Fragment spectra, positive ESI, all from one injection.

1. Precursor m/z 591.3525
    mz=95.0860 | relInt=44 | assignment=C7H11+
    mz=115.0757 | relInt=67 | assignment=C6H11O2+
    mz=121.1014 | relInt=69 | assignment=C9H13+
    mz=141.0184 | relInt=58 | assignment=C6H5O4+
    mz=157.1012 | relInt=46 | assignment=C12H13+
    mz=159.1165 | relInt=43 | assignment=C12H15+
    mz=253.1945 | relInt=358 | assignment=C19H25+
    mz=271.2054 | relInt=999 | assignment=C19H27O+
    mz=313.2724 | relInt=66 | assignment=C19H37O3+
    mz=335.2579 | relInt=56 | assignment=C21H35O3+
    mz=415.3197 | relInt=287 | assignment=C27H43O3+
    mz=591.3508 | relInt=73 | assignment=precursor
Interpretation: Likely formula C33H50O9 ([M+H]+, ion C33H51O9+). (p = 0.82). It comes off at 449 s.
Possible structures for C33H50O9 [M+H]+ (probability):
- CC1CCC2(OC1)OC1CC3C4CC=C5CC(OC(=O)C(O)C(O)C(O)C(O)C=O)CCC5(C)C4CCC3(C)C1C2C, p=20%
- CC1CCC2(OC1)OC1CC3C4CC=C5CC(OC6OC(C(=O)O)C(O)C(O)C6O)CCC5(C)C4CCC3(C)C1C2C (in silico), p=14%
- none of these, p=66%

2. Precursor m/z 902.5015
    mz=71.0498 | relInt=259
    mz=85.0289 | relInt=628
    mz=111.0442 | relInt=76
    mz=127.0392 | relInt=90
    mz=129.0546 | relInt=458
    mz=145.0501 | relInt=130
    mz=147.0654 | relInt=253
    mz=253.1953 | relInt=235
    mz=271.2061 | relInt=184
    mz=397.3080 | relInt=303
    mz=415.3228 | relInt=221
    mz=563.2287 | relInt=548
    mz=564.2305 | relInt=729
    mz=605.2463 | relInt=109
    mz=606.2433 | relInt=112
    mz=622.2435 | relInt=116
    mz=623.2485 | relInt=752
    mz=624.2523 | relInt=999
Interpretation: Low-mass fragments fit 127.0392 C6H7O3+, 111.0442 C6H7O2+, 85.0289 C4H5O2+, 71.0498 C4H7O+. It comes off at 454 s.

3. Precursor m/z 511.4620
    mz=144.0806 | relInt=999 | assignment=C10H10N+
    mz=161.1072 | relInt=191 | assignment=C10H13N2+
    mz=494.4350 | relInt=62 | assignment=C34H56NO+
    mz=511.4619 | relInt=99 | assignment=precursor
Interpretation: [M+H]+ of C34H58N2O; probably tryptamine-C24:0, CCCCCCCCCCCCCCCCCCCCCCCC(=O)NCCc1c[nH]c2ccccc12 or a near isomer. Likely class: Indoles and derivatives. (p = 0.86). It comes off at 504 s.
Possible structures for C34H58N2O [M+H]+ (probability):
- tryptamine-C24:0, CCCCCCCCCCCCCCCCCCCCCCCC(=O)NCCc1c[nH]c2ccccc12, p=37%
- none of these, p=63%

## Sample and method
Organism or sample type: Campyloneurum phyllitidis
Acquired on: Orbitrap Fusion
This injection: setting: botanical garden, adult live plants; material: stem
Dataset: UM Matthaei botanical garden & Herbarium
